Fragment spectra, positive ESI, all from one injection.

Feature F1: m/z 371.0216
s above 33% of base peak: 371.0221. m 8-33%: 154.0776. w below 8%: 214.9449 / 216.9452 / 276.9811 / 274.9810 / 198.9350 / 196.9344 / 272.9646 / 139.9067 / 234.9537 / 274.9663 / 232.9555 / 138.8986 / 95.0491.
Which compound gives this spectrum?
Reads as inorganic or metal-containing ion. Confidence 0.80. Retention 5.5 min.

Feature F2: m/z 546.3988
s above 33% of base peak: 89.0597 / 133.0858 / 291.2314 [C19H31O2+] / 121.0646 [C8H9O+]. m 8-33%: 247.2059 [C17H27O+] / 529.3726 [C29H53O8+] / 165.0908 [C10H13O2+] / 85.1012 [C6H13+] / 403.2327 [C20H35O8+] / 177.1122 / 209.1175 [C12H17O3+] / 147.0805 [C10H11O+] / 335.2578. w below 8%: 87.0439 [C4H7O2+] / 149.0960 [C10H13O+] / 135.0802 [C9H11O+] / 93.0698 [C7H9+] / 211.1326 [C12H19O3+] / 191.1052.
What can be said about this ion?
Tentatively CCCCCCCCCc1ccc(OCCOCCOCCOCCOCCOCCOCCO)cc1 or a related isomer (C29H52O8, [M+NH4]+). Class: Benzene and substituted derivatives. Confidence 0.52. Retention 5.6 min.
Possible structures for C29H52O8 [M+NH4]+ (probability): CCCCCCCCCc1ccc(OCCOCCOCCOCCOCCOCCOCCO)cc1 0.22 | CCCCCCC(C)(C)c1ccc(OCCOCCOCCOCCOCCOCCOCCO)cc1 0.18 | something else 0.60

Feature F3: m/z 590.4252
s above 33% of base peak: 89.0597 / 133.0858 / 291.2314 [C19H31O2+]. m 8-33%: 121.0647 [C8H9O+] / 247.2057 [C17H27O+] / 85.1012 [C6H13+] / 573.3989 [C31H57O9+] / 177.1121 / 165.0912 [C10H13O2+] / 87.0440 [C4H7O2+] / 147.0802 [C10H11O+] / 386.1821 / 447.2597 [C22H39O9+] / 119.0853 [C9H11+]. w below 8%: 135.0802 [C9H11O+] / 335.2581 / 209.1175 [C12H17O3+] / 149.0959 [C10H13O+] / 590.4276 [precursor] / 163.1113 [C11H15O+].
What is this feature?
Tentatively CCCCCCCCCc1ccc(OCCOCCOCCOCCOCCOCCOCCOCCO)cc1 or a related isomer (C31H56O9, [M+NH4]+). Class: Phenol ethers. Confidence 0.52. Retention 5.6 min.
Possible structures for C31H56O9 [M+NH4]+ (probability): CCCCCCCCCc1ccc(OCCOCCOCCOCCOCCOCCOCCOCCO)cc1 0.30 | CCCCCCC(C)(C)c1ccc(OCCOCCOCCOCCOCCOCCOCCOCCO)cc1 0.20 | something else 0.50

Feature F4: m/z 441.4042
s above 33% of base peak: 142.1226 [C8H16NO+] / 308.2942 [C20H38NO+] / 423.3945 [C26H51N2O2+] / 307.3101 [C20H39N2+] / 141.1385 [C8H17N2+] / 159.1492 [C8H19N2O+]. m 8-33%: 325.3208 [C20H41N2O+] / 119.0856 [C9H11+]. w below 8%: 215.0885 / 89.0595.
Best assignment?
Tentatively N-[2-(hexanoylamino)ethyl]-12-hydroxyoctadecanamide, CCCCCCC(O)CCCCCCCCCCC(=O)NCCNC(=O)CCCCC or a related isomer (C26H52N2O3, [M+H]+). Class: Fatty Acyls. Confidence 0.63. Retention 5.6 min.
Possible structures for C26H52N2O3 [M+H]+ (probability): N-[2-(hexanoylamino)ethyl]-12-hydroxyoctadecanamide, CCCCCCC(O)CCCCCCCCCCC(=O)NCCNC(=O)CCCCC 0.63 | something else 0.37

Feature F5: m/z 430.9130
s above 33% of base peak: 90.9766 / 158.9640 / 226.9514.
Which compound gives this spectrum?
Probably not a sample metabolite as such: salt cluster ion, C6H6O12Na7+. Confidence 0.84. Retention 5.6 min.

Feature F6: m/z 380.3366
s above 33% of base peak: 89.0597 / 363.3103 [C20H43O5+] / 133.0858 / 195.1225 [C8H19O5+]. m 8-33%: 85.1013 [C6H13+] / 177.1118 / 151.0966 [C6H15O4+]. w below 8%: 107.0703 [C4H11O3+].
Which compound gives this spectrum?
Likely 3,6,9,12-Tetraoxatetracosan-1-ol, CCCCCCCCCCCCOCCOCCOCCOCCO or a close isomer (C20H42O5, [M+NH4]+). Class: Organooxygen compounds. Confidence 0.83. Retention 5.8 min.
Possible structures for C20H42O5 [M+NH4]+ (probability): 3,6,9,12-Tetraoxatetracosan-1-ol, CCCCCCCCCCCCOCCOCCOCCOCCO 0.83 | 2-[2-[2-[2-(3-methylundecoxy)ethoxy]ethoxy]ethoxy]ethanol, CCCCCCCCC(C)CCOCCOCCOCCOCCO 0.06 | something else 0.11

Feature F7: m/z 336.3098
s above 33% of base peak: 89.0597 / 151.0965 [C6H15O4+]. m 8-33%: 133.0858 / 319.2816 / 85.1011 [C6H13+]. w below 8%: 90.9765 / 97.1012 [C7H13+] / 83.0857 [C6H11+] / 95.0857 [C7H11+] / 81.0700 / 123.1168 / 107.0701.
What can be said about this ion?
Likely Triethylene Glycol Monododecyl Ether, CCCCCCCCCCCCOCCOCCOCCO or a close isomer (C18H38O4, [M+NH4]+). Class: Organooxygen compounds. Confidence 0.71. Retention 5.8 min.
Possible structures for C18H38O4 [M+NH4]+ (probability): Triethylene Glycol Monododecyl Ether, CCCCCCCCCCCCOCCOCCOCCO 0.71 | 2-[2-[2-(10-methylundecoxy)ethoxy]ethoxy]ethanol, CC(C)CCCCCCCCCOCCOCCOCCO 0.06 | 2-[2-[2-(3-methylundecoxy)ethoxy]ethoxy]ethanol, CCCCCCCCC(C)CCOCCOCCOCCO 0.05 | 2-[2-[2-(9-methylundecoxy)ethoxy]ethoxy]ethanol, CCC(C)CCCCCCCCOCCOCCOCCO 0.04 | 2-[2-[2-(5-methylundecoxy)ethoxy]ethoxy]ethanol, CCCCCCC(C)CCCCOCCOCCOCCO 0.03 | something else 0.11

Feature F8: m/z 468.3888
s above 33% of base peak: 89.0597 / 283.1746 [C12H27O7+] / 133.0858. m 8-33%: 177.1120. w below 8%: 195.1228 [C8H19O5+].
Which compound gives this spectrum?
Likely formula C24H50O7 ([M+NH4]+, ion C24H54NO7+). Class: Organooxygen compounds. Confidence 0.84. Retention 5.7 min.
Possible structures for C24H50O7 [M+NH4]+ (probability): Hexaethylene glycol monododecyl ether, CCCCCCCCCCCCOCCOCCOCCOCCOCCOCCO 0.38 | CCCCCCCCCCC(C)OCCOCCOCCOCCOCCOCCO (in silico) 0.05 | something else 0.57

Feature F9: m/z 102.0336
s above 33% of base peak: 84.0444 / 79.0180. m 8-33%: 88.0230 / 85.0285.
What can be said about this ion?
Unassigned. Retention 5.8 min.

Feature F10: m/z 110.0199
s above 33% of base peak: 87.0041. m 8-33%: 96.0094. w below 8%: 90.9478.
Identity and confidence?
Probably not a sample metabolite as such: magnesium adduct ion, MgC2H4N3O+. Confidence 0.92. Retention 5.8 min.

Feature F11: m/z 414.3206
s above 33% of base peak: 133.0647 [C9H9O+] / 346.2408 / 247.1327 / 97.0648 [C6H9O+] / 271.1537 [C14H23O5+]. m 8-33%: 119.0855 [C9H11+] / 121.0647 [C8H9O+] / 165.0909 [C10H13O2+] / 89.0597 / 133.0855. w below 8%: 85.1012 [C6H13+] / 209.1167 [C12H17O3+] / 345.2377 / 397.2944 / 93.0700.
Annotation?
Likely formula C23H40O5 ([M+NH4]+, ion C23H44NO5+). Class: Phenol ethers. Confidence 0.99. Retention 5.6 min.
Possible structures for C23H40O5 [M+NH4]+ (probability): nonoxynol 4, CCCCCCCCCc1ccc(OCCOCCOCCOCCO)cc1 0.28 | CCCCCCC(C)(C)c1ccc(OCCOCCOCCOCCO)cc1 0.24 | something else 0.48

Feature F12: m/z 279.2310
s above 33% of base peak: 149.0233 / 153.1273 [C10H17O+] / 95.0855 [C7H11+] / 279.2313 [precursor] / 81.0700 [C6H9+] / 93.0698 [C7H9+] / 135.1167 [C10H15+] / 121.1011 [C9H13+] / 83.0856 [C6H11+] / 107.0855 [C8H11+]. m 8-33%: 109.1011 [C8H13+] / 261.2209 [C18H29O+] / 79.0543 [C6H7+] / 233.2260 [C17H29+] / 123.1167 [C9H15+] / 243.2104 [C18H27+] / 149.1323 [C11H17+] / 83.0494 [C5H7O+] / 97.0647 [C6H9O+] / 137.1324 [C10H17+] / 119.0854 [C9H11+] / 149.0961 [C10H13O+] / 131.0858 [C10H11+] / 219.0568 / 80.9480 / 135.0803 [C9H11O+] / 97.1011 [C7H13+] / 111.0802 [C7H11O+].
What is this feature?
The ion is C18H31O2+. Class: Fatty Acyls. Confidence 1.00. Retention 5.6 min.

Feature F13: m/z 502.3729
s above 33% of base peak: 89.0597 / 133.0858 / 359.2061 [C18H31O7+] / 121.0647 [C8H9O+] / 165.0908 [C10H13O2+] / 291.2310 / 485.3477 [C27H49O7+]. m 8-33%: 85.1013 [C6H13+] / 247.2047 [C17H27O+] / 177.1123 / 209.1175 [C12H17O3+] / 147.0804 [C10H11O+] / 149.0960 [C10H13O+] / 119.0856 [C9H11+]. w below 8%: 87.0441 [C4H7O2+] / 135.0802 [C9H11O+] / 93.0697 [C7H9+] / 335.2587 / 271.1538.
What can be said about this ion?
Tentatively CCCCCCCCCc1ccc(OCCOCCOCCOCCOCCOCCO)cc1 or a related isomer (C27H48O7, [M+NH4]+). Class: Benzene and substituted derivatives. Confidence 0.51. Retention 5.6 min.
Possible structures for C27H48O7 [M+NH4]+ (probability): CCCCCCC(C)(C)c1ccc(OCCOCCOCCOCCOCCOCCO)cc1 0.21 | CCCCCCCCCc1ccc(OCCOCCOCCOCCOCCOCCO)cc1 0.14 | something else 0.65

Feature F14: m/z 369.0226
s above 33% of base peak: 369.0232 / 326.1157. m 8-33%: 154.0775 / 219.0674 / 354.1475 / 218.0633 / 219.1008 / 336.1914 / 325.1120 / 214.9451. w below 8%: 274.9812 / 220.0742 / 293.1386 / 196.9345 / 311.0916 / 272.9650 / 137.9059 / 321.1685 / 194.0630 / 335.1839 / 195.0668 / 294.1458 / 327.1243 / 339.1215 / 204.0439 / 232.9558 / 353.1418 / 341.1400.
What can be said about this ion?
Reads as inorganic or metal-containing ion. This scan alone may not settle the call. Confidence 0.77. Retention 5.6 min.

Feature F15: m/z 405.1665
s above 33% of base peak: 405.1664 [precursor]. m 8-33%: 95.0856 [C7H11+] / 81.0702 [C6H9+] / 105.0700 [C8H9+] / 109.1012 [C8H13+] / 121.1011 [C9H13+] / 119.0857 [C9H11+] / 107.0856 [C8H11+] / 271.0939 [C14H16NaO4+] / 123.1167 [C9H15+] / 147.1166 [C11H15+] / 135.1163 [C10H15+] / 173.1315 [C13H17+] / 159.1172 [C12H15+] / 213.1640 [C16H21+] / 93.0699 [C7H9+]. w below 8%: 201.1640 [C15H21+] / 83.0858 [C6H11+] / 157.1011 [C12H13+] / 133.1011 [C10H13+] / 95.0603 / 149.1332 [C11H17+] / 187.1479 [C14H19+] / 145.1021 [C11H13+] / 112.0866 / 182.1060.
Identity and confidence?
Ion formula probably C23H26NaO5+. This scan alone may not settle the call. Confidence 0.72. Retention 5.8 min.
Possible structures for C23H26O5 [M+Na]+ (probability): COc1ccc(C2CC(=O)c3c(OC)cc(OC)c(CC=C(C)C)c3O2)cc1 0.13 | something else 0.87

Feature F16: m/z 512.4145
s above 33% of base peak: 89.0597 [C4H9O2+] / 133.0859 [C6H13O3+]. m 8-33%: 177.1125 [C8H17O4+] / 256.2630 [C16H34NO+] / 85.1013 [C6H13+] / 495.3878 [C26H55O8+] / 283.2627 / 327.2014 [C14H31O8+] / 257.2475 [C16H33O2+]. w below 8%: 97.1009 [C7H13+] / 311.2970.
Which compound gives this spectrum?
Tentatively Dodecylheptaglycol, CCCCCCCCCCCCOCCOCCOCCOCCOCCOCCOCCO or a related isomer (C26H54O8, [M+NH4]+). Class: Organooxygen compounds. Confidence 0.69. Retention 5.8 min.
Possible structures for C26H54O8 [M+NH4]+ (probability): Dodecylheptaglycol, CCCCCCCCCCCCOCCOCCOCCOCCOCCOCCOCCO 0.69 | something else 0.31

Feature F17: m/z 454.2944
s above 33% of base peak: 287.1638 [C18H23O3+] / 259.1689 [C17H23O2+] / 231.1743 [C16H23O+]. m 8-33%: 189.1273 [C13H17O+] / 366.2173 [C24H30O3+•] / 436.2556 / 89.0597 / 133.0859. w below 8%: 394.2095 / 245.1172 [C15H17O3+] / 418.2440 / 217.1221 [C14H17O2+] / 283.1748 / 365.2112 [C24H29O3+] / 348.2040 / 437.3475 / 216.1146.
Annotation?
Likely formula C28H36O4 ([M+NH4]+, ion C28H40NO4+). Confidence 0.86. Retention 5.5 min.

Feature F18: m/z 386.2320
s above 33% of base peak: 119.0854 [C9H11+]. m 8-33%: 345.2375 / 135.0803 [C9H11O+]. w below 8%: 369.2071 [C23H29O4+] / 107.0854 [C8H11+] / 324.2613.
Annotation?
Likely formula C23H28O4 ([M+NH4]+, ion C23H32NO4+). Confidence 0.76. Retention 5.7 min.
Possible structures for C23H28O4 [M+NH4]+ (probability): Cc1cc(C)cc(C2OCC3(CO2)COC(c2cc(C)cc(C)c2)OC3)c1 0.13 | Cc1ccc(C2OCC3(CO2)COC(c2ccc(C)cc2C)OC3)c(C)c1 0.08 | Cc1ccc(C)c(C2OCC3(CO2)COC(c2cc(C)ccc2C)OC3)c1 0.07 | Cc1ccc(C2OCC3(CO2)COC(c2ccc(C)c(C)c2)OC3)cc1C (in silico) 0.06 | CCc1ccc(C2OCC3(CO2)COC(c2ccc(CC)cc2)OC3)cc1 (in silico) 0.04 | something else 0.62

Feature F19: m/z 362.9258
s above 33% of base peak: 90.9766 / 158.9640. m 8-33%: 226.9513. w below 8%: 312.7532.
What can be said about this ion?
Probably not a sample metabolite as such: salt cluster ion, C5H5O10Na6+. Confidence 0.94. Retention 5.5 min.

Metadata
Species: Homo sapiens
Instrument: Q Exactive
Sample: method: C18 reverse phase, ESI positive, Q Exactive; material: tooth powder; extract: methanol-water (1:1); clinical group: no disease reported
Title: phase2 1000 teeth
Keywords: Teeth, Stains
